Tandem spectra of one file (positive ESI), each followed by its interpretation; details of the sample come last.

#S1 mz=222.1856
low (up to 10%)	94.0652 [C6H8N+ (C8H16O lost)], 162.0552, 150.0678, 136.1121 [C9H14N+ (C5H10O lost)], 204.1017, 190.0496, 163.0394, 176.1066
mid (10 to 50%)	135.1044 [C9H13N+•], 134.0965 [C9H12N+ (C5H12O lost)]
high (over 50%)	222.1856 [C14H24NO+ precursor]
Likely formula C14H23NO ([M+H]+, ion C14H24NO+). Eluted at 5.2 min.

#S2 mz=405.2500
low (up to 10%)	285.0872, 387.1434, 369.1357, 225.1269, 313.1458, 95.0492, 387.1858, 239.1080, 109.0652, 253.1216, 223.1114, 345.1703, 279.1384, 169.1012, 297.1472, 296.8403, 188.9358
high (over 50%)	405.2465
By mass alone: 169.1012 C13H13+, 109.0652 C7H9O+, 95.0492 C6H7O+. Eluted at 5.3 min.

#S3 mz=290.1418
low (up to 10%)	151.1120 [C10H15O+ (C3H9NO3S lost)], 258.1117, 133.1015 [C10H13+ (C3H11NO4S lost)], 93.0701 [C7H9+ (C6H15NO4S lost)], 249.1094
mid (10 to 50%)	155.1070 [C9H15O2+ (C4H9NO2S lost)], 272.1117, 123.0805 [C8H11O+ (C5H13NO3S lost)], 237.1487, 119.0162 [C4H7O2S+ (C9H17NO2 lost)], 273.1158, 99.0443 [C5H7O2+ (C8H17NO2S lost)], 169.1225 [C10H17O2+ (C3H7NO2S lost)], 109.1012 [C8H13+ (C5H11NO4S lost)], 123.1169 [C9H15+ (C4H9NO4S lost)], 81.0702 [C6H9+]
high (over 50%)	95.0856 [C7H11+ (C6H13NO4S lost)], 290.1428 [C13H24NO4S+ precursor]
Ion formula probably C13H24NO4S+. Eluted at 5.7 min.

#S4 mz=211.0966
low (up to 10%)	105.0701 [C8H9+ (C3H6O4 lost)], 151.0759 [C9H11O2+ (C2H4O2 lost)], 165.0913 [C10H13O2+ (CH2O2 lost)], 193.1225, 151.1118, 119.0855 [C9H11+ (C2H4O4 lost)], 123.0805 [C8H11O+ (C3H4O3 lost)], 133.1012 [C10H13+ (CH2O4 lost)], 86.0967, 109.0648 [C7H9O+ (C4H6O3 lost)], 135.0805 [C9H11O+ (C2H4O3 lost)], 153.0914 [C9H13O2+ (C2H2O2 lost)], 165.1272
mid (10 to 50%)	95.0493 [C6H7O+ (C5H8O3 lost)], 99.0442 [C5H7O2+ (C6H8O2 lost)], 107.0857 [C8H11+ (C3H4O4 lost)]
high (over 50%)	149.0600 [C9H9O2+ (C2H6O2 lost)], 105.0337 [C7H5O+ (C4H10O3 lost)]
[M+H]+ of C11H14O4; best candidate, uncertain: 2-(2-Hydroxyethoxy)ethyl benzoate, O=C(OCCOCCO)c1ccccc1. Likely class: Benzene and substituted derivatives. Eluted at 5.7 min.
Ranked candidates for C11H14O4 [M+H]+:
- 2-(2-Hydroxyethoxy)ethyl benzoate, O=C(OCCOCCO)c1ccccc1 0.56
- other 0.44

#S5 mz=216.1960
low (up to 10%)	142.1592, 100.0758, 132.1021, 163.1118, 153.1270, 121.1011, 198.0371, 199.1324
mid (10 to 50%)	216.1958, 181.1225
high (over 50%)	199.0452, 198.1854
Likely formula C12H25NO2 ([M+H]+, ion C12H26NO2+). Eluted at 5.7 min.

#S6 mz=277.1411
low (up to 10%)	245.0792, 171.1170 [C13H15+ (CH7NaO4 lost)], 231.1379, 203.1067 [C13H15O2+ (CH7NaO2 lost)], 157.1019 [C12H13+ (C2H9NaO4 lost)], 119.0858 [C9H11+ (C5H11NaO4 lost)], 107.0854 [C8H11+ (C6H11NaO4 lost)], 121.0285 [C7H5O2+ (C7H17NaO2 lost)], 213.1282, 189.0909 [C12H13O2+ (C2H9NaO2 lost)], 217.1223 [C14H17O2+ (H5NaO2 lost)], 93.0701 [C7H9+ (C7H13NaO4 lost)], 175.0753 [C11H11O2+ (C3H11NaO2 lost)], 217.0858
mid (10 to 50%)	190.0975, 259.1338, 232.1089
high (over 50%)	277.1414 [C14H22NaO4+ precursor]
Ion formula probably C14H22NaO4+. This scan alone may not settle the call. Eluted at 5.9 min.

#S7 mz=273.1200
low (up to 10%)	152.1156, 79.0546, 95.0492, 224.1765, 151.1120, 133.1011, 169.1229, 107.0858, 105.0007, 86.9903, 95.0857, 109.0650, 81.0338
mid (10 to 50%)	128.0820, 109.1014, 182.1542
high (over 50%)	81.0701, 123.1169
By mass alone: 169.1229 C10H17O2+, 151.1120 C10H15O+, 133.1011 C10H13+, 128.0820 C5H10N3O+, 123.1169 C9H15+, 109.1014 C8H13+, 107.0858 C8H11+, 95.0857 C7H11+, 95.0492 C6H7O+, 81.0701 C6H9+, 79.0546 C6H7+. Candidate ion formulas, none certain: C10H17N4O5+ 0.14. Eluted at 5.4 min.

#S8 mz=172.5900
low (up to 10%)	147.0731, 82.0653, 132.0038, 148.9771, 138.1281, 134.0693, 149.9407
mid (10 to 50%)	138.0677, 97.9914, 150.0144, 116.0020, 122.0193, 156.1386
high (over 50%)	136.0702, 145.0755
Unassigned. Eluted at 5.8 min.

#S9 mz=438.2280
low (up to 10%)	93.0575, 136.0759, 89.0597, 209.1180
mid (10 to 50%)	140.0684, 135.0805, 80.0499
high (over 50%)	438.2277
Ion formula C26H32NO5+; adduct and structure open. This scan alone may not settle the call. Eluted at 6.0 min.

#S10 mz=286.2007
low (up to 10%)	251.1285, 97.0653 [C6H9O+ (C9H19NO3 lost)], 245.1148, 222.0769, 99.0441 [C5H7O2+ (C10H21NO2 lost)], 268.2266, 147.0804 [C10H11O+ (C5H17NO3 lost)], 123.0801 [C8H11O+ (C7H17NO3 lost)], 233.1154, 149.0960 [C10H13O+ (C5H15NO3 lost)], 200.0926 [C9H14NO4+ (C6H14 lost)], 139.0766
mid (10 to 50%)	87.0442 [C4H7O2+ (C11H21NO2 lost)], 254.1021, 131.0703 [C6H11O3+ (C9H17NO lost)], 168.0655, 241.1436 [C13H21O4+ (C2H7N lost)]
high (over 50%)	91.0543 [C7H7+ (C8H21NO4 lost)]
Ion formula probably C15H28NO4+. Eluted at 5.9 min.

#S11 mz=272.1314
low (up to 10%)	105.0700 [C8H9+ (C5H13NO3S lost)], 79.0545 [C6H7+ (C7H15NO3S lost)], 209.1178 [C12H17O3+ (CH5NS lost)], 195.1016 [C11H15O3+ (C2H7NS lost)], 191.1066 [C12H15O2+ (CH7NOS lost)], 123.0807 [C8H11O+ (C5H11NO2S lost)], 91.0548 [C7H7+ (C6H15NO3S lost)]
mid (10 to 50%)	95.0492 [C6H7O+ (C7H15NO2S lost)], 81.0336 [C5H5O+ (C8H17NO2S lost)], 81.0702 [C6H9+ (C7H13NO3S lost)], 133.1014 [C10H13+ (C3H9NO3S lost)], 93.0702 [C7H9+ (C6H13NO3S lost)], 237.1130, 83.0494 [C5H7O+ (C8H15NO2S lost)], 109.0650 [C7H9O+ (C6H13NO2S lost)], 107.0857 [C8H11+ (C5H11NO3S lost)], 88.0395 [C3H6NO2+ (C10H16OS lost)]
high (over 50%)	151.1120 [C10H15O+ (C3H7NO2S lost)]
Ion formula probably C13H22NO3S+. Eluted at 5.4 min.

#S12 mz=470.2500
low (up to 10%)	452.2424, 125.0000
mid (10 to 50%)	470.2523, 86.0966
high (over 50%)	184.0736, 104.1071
Candidate ion formulas, none certain: C20H41NO9P+ 0.60; C25H37NNaO6+ 0.37. If right, neutral C20H40NO9P, [M+H]+. If C20H41NO9P+: fragment formulas: 452.2424 C20H39NO8P+, 184.0736 C5H15NO4P+, 125.0000 C2H6O4P+, 104.1071 C5H14NO+, 86.0966 C5H12N+. Eluted at 6.0 min.

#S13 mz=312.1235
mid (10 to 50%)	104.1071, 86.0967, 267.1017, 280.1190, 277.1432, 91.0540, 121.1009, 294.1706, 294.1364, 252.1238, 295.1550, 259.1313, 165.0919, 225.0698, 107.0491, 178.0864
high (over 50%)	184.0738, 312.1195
Mass differences fit CH3NO to 267.1017. Candidate ion formulas, none certain: C18H18NO4+ 0.83. If C18H18NO4+: peaks explained: 267.1017 C17H15O3+, 178.0864 C10H12NO2+, 165.0919 C10H13O2+, 121.1009 C9H13+, 107.0491 C7H7O+, 91.0540 C7H7+. Eluted at 5.4 min.

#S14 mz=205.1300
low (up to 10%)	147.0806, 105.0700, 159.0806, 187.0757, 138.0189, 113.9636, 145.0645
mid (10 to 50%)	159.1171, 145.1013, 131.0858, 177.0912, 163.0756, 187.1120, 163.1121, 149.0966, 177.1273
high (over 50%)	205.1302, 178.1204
Unknown. Eluted at 5.9 min.

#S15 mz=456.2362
low (up to 10%)	421.1485, 86.0965 [C5H12N+], 140.0688, 403.1394, 81.0340 [C5H5O+], 145.1003, 81.0701 [C6H9+], 107.0858 [C8H11+], 121.9343, 123.0806 [C8H11O+], 105.0705 [C8H9+], 95.0499 [C6H7O+]
mid (10 to 50%)	456.2385 [C19H39NO9P+ precursor], 266.1069, 447.3477
high (over 50%)	184.0735 [C5H15NO4P+], 104.1072 [C5H14NO+]
Tentatively the lipid LPC 11:1;O2 (C19H38NO9P, [M+H]+). Eluted at 5.4 min.

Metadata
Source: Pseudo-nitzschia delicatissima
MS platform: Q-Exactive
Preparation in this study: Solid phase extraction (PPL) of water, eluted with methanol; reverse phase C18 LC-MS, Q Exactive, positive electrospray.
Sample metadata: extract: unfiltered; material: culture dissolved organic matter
Study: Pseudonitzschia Metabolomes
Tags: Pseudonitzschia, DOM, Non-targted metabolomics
